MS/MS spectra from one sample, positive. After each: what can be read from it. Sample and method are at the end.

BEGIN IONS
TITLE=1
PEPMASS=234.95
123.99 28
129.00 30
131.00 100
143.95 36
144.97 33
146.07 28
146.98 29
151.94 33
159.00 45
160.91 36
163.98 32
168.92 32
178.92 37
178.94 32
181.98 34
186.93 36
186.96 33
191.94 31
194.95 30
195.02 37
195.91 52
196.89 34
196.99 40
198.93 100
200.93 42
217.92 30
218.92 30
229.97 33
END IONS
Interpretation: Reads as inorganic or metal-containing ion. Estimated probability 0.65. Eluted at 502 s.

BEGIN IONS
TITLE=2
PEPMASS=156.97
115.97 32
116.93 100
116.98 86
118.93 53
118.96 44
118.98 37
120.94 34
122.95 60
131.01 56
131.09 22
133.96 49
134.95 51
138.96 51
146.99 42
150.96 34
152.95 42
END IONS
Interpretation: Reads as inorganic or metal-containing ion. Estimated probability 0.65. Eluted at 514 s.

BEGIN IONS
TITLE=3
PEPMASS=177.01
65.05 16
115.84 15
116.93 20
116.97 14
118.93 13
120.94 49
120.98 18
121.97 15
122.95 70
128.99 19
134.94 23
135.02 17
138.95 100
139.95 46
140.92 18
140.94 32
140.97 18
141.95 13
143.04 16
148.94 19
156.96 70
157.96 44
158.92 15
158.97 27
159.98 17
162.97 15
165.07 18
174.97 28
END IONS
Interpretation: Reads as inorganic or metal-containing ion. Estimated probability 0.65. Eluted at 445 s.

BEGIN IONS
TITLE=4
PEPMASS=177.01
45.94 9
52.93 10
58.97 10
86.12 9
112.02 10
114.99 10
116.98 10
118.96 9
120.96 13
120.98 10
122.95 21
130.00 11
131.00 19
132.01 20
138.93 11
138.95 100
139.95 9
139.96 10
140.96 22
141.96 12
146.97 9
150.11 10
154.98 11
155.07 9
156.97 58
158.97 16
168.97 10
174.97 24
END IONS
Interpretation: Reads as inorganic or metal-containing ion. Estimated probability 0.65. Eluted at 483 s.

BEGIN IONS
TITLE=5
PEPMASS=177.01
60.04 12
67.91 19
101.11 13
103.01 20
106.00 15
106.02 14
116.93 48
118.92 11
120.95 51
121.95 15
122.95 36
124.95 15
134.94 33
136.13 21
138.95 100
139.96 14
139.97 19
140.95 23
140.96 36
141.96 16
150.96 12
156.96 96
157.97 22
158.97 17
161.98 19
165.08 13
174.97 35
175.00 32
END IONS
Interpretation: Reads as inorganic or metal-containing ion. Estimated probability 0.65. Eluted at 454 s.

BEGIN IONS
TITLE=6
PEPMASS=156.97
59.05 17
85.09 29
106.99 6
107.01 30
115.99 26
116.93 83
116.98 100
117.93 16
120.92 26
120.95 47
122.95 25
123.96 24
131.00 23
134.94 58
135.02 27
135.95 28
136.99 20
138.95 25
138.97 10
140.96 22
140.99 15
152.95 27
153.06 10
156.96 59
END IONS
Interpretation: Reads as inorganic or metal-containing ion. Estimated probability 0.65. Eluted at 517 s.

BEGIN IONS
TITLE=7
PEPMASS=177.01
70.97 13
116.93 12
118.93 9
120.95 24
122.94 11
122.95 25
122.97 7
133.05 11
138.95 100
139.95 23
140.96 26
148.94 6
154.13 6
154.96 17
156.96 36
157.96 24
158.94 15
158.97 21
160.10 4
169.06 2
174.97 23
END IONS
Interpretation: Reads as inorganic or metal-containing ion. Estimated probability 0.65. Eluted at 506 s.

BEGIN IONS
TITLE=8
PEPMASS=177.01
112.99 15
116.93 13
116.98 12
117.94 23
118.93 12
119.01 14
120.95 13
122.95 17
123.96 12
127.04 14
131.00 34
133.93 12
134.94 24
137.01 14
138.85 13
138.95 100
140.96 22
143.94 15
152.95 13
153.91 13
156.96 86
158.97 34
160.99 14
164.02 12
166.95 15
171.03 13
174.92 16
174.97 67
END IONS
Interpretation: Reads as inorganic or metal-containing ion. Estimated probability 0.65. Eluted at 514 s.

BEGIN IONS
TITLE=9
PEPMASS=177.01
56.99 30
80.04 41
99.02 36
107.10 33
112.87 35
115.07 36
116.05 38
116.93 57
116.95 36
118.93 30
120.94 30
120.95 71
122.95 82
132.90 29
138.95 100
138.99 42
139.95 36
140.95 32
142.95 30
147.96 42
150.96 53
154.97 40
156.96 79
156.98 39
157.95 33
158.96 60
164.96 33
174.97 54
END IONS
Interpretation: Reads as inorganic or metal-containing ion. Estimated probability 0.65. Eluted at 516 s.

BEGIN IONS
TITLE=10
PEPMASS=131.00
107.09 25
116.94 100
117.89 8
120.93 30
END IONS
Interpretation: Reads as inorganic or metal-containing ion. Estimated probability 0.65. Eluted at 508 s.

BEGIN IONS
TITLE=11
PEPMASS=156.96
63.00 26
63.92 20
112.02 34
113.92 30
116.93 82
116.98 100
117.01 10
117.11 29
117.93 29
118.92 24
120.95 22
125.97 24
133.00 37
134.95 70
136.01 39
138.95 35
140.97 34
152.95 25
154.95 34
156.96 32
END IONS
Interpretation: Reads as inorganic or metal-containing ion. Estimated probability 0.65. Eluted at 501 s.

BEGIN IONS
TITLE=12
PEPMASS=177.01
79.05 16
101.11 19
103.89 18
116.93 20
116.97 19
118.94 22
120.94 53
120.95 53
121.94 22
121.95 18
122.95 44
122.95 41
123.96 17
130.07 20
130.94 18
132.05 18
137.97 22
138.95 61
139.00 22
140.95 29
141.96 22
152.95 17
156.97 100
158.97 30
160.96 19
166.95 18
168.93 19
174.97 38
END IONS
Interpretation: Reads as inorganic or metal-containing ion. Estimated probability 0.65. Eluted at 449 s.

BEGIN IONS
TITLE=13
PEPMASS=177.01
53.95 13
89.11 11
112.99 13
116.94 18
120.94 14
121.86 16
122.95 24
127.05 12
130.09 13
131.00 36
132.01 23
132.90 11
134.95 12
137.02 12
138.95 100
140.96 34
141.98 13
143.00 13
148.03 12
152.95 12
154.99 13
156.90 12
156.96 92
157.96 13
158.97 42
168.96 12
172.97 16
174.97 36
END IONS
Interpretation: Reads as inorganic or metal-containing ion. Estimated probability 0.65. Eluted at 503 s.

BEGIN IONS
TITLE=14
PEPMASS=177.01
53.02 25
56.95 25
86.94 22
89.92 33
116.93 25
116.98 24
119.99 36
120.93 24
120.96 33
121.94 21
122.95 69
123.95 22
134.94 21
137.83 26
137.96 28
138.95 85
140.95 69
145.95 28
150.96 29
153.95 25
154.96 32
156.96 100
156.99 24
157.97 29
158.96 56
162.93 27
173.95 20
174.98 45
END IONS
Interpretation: Reads as inorganic or metal-containing ion. Estimated probability 0.65. Eluted at 476 s.

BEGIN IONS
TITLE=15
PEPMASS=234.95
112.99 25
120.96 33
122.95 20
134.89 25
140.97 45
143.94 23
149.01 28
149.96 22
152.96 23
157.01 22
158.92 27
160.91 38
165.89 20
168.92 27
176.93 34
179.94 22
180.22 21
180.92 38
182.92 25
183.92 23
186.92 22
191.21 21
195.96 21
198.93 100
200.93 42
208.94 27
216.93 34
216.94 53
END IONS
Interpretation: Reads as inorganic or metal-containing ion. Estimated probability 0.65. Eluted at 505 s.

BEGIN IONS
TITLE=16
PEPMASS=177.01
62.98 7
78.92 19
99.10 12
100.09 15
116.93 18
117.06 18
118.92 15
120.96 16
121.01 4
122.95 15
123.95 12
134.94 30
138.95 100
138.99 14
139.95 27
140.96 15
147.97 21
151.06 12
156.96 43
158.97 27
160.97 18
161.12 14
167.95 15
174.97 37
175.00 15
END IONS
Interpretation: Reads as inorganic or metal-containing ion. Estimated probability 0.65. Eluted at 494 s.

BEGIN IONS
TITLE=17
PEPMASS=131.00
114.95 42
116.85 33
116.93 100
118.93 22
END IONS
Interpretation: Reads as inorganic or metal-containing ion. Estimated probability 0.65. Eluted at 521 s.

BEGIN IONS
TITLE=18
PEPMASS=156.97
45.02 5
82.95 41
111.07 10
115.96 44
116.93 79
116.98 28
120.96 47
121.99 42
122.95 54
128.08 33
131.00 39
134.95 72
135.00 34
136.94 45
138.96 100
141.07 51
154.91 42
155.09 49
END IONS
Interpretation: Reads as inorganic or metal-containing ion. Estimated probability 0.65. Eluted at 463 s.

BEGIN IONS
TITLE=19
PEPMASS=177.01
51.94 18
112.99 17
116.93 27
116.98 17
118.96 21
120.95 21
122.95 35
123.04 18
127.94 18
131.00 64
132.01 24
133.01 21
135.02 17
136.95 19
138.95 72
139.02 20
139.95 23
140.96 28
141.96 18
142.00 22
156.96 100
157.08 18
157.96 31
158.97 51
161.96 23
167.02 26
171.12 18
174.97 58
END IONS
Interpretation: Reads as inorganic or metal-containing ion. Estimated probability 0.65. Eluted at 487 s.

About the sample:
Sample origin: Homo sapiens
Mass spectrometer: maXis
Preparation in this study: Sputum collected in liquid nitrogen dewar; extracted with ethyl acetate and methanol; 1 hour HPLC run on maXis QTOF.
Clinical group: cystic fibrosis
Method: maXis, HPLC 1 hour
Material: sputum
Data set: HPLC CF Sputa Ex v St May 2014 maxis
Repository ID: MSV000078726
